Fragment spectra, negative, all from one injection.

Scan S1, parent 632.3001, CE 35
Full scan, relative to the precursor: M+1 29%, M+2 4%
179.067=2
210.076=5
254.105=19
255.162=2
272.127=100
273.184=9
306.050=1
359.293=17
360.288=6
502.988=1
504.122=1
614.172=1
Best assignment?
No formula scored well. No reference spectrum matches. RT = 4035 s

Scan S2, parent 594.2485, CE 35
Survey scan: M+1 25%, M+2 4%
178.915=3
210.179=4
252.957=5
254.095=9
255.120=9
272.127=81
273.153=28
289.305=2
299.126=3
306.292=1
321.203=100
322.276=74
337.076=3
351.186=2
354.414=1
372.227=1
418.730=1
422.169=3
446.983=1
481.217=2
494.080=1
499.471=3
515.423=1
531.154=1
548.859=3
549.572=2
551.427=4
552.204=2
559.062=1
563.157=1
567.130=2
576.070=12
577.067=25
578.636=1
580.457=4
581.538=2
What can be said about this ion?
Ranked ion formulas (unconfirmed): C28H40N3O9S- (66% of fragment height). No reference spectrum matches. RT = 4035 s

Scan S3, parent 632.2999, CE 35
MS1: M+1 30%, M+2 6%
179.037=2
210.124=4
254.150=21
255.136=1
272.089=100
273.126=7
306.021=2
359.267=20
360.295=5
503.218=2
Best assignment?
Ranked ion formulas (unconfirmed): C32H46N3O8S- (100% of fragment height). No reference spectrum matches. RT = 4037 s

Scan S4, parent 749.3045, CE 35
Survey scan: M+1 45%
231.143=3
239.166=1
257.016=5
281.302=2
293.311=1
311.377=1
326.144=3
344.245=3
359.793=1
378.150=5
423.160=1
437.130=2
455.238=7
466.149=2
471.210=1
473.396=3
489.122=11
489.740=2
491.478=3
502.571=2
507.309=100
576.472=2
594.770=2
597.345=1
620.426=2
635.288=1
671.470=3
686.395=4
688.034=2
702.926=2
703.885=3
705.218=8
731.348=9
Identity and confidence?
Ranked ion formulas (unconfirmed): C39H49N4O7S2- (54% of fragment height). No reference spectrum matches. RT = 4040 s

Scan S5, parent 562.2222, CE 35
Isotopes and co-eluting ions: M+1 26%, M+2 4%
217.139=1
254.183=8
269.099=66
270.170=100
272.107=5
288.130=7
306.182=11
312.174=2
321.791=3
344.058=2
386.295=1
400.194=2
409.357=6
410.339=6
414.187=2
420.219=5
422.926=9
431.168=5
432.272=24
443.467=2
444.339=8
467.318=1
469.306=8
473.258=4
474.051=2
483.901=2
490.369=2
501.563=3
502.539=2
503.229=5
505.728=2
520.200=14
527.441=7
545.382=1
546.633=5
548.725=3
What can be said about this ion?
Ranked ion formulas (unconfirmed): C27H36N3O8S- (59% of fragment height). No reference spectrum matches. RT = 4055 s

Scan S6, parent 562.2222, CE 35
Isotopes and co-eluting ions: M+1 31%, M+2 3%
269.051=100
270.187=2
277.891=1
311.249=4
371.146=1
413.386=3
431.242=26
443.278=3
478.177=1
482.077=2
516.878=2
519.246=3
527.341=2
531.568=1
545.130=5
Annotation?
Ranked ion formulas (unconfirmed): C27H36N3O8S- (60% of fragment height). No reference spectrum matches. RT = 4058 s

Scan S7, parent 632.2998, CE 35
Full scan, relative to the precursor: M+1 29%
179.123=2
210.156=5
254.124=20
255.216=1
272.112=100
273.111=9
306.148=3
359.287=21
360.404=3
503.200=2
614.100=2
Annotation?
No formula scored well. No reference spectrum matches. RT = 4061 s

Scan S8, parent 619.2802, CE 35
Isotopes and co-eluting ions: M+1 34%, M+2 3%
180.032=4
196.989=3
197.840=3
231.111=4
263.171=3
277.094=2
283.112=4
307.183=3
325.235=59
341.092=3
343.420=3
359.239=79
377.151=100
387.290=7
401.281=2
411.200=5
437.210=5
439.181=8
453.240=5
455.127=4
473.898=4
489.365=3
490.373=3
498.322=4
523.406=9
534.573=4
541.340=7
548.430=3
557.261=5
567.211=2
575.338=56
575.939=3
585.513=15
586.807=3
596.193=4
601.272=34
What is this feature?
Neutral losses: H2O to 601.272. Ranked ion formulas (unconfirmed): C30H43N4O8S- (70% of fragment height). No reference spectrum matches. RT = 4064 s

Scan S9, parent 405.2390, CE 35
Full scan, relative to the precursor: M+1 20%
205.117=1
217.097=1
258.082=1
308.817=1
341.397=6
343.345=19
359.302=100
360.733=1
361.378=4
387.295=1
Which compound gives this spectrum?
Best ion formula, uncertain: C22H33N2O5-. This scan alone may not settle the call. Much of the strong signal is not assigned to this ion. RT = 4067 s

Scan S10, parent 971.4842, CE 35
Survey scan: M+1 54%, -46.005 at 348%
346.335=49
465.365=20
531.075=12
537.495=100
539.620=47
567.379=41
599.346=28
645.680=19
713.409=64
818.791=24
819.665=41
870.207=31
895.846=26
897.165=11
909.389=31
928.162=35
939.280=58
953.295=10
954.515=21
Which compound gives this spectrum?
Best ion formula, uncertain: C48H75O20-. This scan alone may not settle the call. Much of the strong signal is not assigned to this ion. RT = 4090 s

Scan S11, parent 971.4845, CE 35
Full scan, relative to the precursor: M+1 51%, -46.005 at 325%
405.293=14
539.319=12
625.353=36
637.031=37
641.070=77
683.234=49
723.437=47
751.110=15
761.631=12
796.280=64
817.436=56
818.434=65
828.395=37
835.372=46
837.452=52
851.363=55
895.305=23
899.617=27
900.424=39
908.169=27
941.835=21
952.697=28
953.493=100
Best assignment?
Best ion formula, uncertain: C48H75O20-. This scan alone may not settle the call. Much of the strong signal is not assigned to this ion. RT = 4092 s

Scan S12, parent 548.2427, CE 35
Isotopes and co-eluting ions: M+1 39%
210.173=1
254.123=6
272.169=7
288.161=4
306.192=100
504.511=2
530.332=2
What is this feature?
No formula scored well. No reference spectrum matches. RT = 4121 s

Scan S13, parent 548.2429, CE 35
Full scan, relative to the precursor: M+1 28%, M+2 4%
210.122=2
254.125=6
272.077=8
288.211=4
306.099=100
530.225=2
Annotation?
Ranked ion formulas (unconfirmed): C27H38N3O7S- (94% of fragment height). The first would be C27H39N3O7S as [M-H]-. If C27H38N3O7S-: main product ions: 306.099 C15H16NO6-, 288.211 C14H30N3OS-, 272.077 C11H14NO7-, 254.125 C9H20NO7-. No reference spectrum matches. RT = 4124 s

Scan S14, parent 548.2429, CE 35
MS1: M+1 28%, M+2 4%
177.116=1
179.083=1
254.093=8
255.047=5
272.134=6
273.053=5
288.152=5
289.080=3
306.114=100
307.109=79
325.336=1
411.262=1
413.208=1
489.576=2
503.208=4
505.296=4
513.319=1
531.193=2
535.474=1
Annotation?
Ranked ion formulas (unconfirmed): C27H38N3O7S- (82% of fragment height). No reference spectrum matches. RT = 4124 s

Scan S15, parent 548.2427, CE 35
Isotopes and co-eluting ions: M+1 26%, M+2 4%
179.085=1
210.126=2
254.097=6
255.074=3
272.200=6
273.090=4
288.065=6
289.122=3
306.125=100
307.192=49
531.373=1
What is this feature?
Ranked ion formulas (unconfirmed): C27H38N3O7S- (97% of fragment height). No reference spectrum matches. RT = 4129 s

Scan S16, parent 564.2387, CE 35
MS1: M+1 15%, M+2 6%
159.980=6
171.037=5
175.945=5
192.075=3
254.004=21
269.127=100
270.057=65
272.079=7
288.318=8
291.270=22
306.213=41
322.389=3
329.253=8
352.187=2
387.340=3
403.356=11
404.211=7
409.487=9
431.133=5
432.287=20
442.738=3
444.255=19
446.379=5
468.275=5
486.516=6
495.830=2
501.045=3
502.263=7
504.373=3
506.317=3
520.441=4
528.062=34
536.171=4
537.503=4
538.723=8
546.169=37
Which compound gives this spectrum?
Ranked ion formulas (unconfirmed): C27H38N3O8S- (57% of fragment height). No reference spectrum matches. RT = 4133 s

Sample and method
Listed for the study as a whole: Petroselinum crispum, blank sample
Mass spectrometer: LTQ-FT (Thermo Fisher Scientific)
Sample: treatment: cultivation shelf grown; cultivar: Paramount; organism: Petroselinum crispum; tissue: root
Dataset: LC-MS analysis of parsley
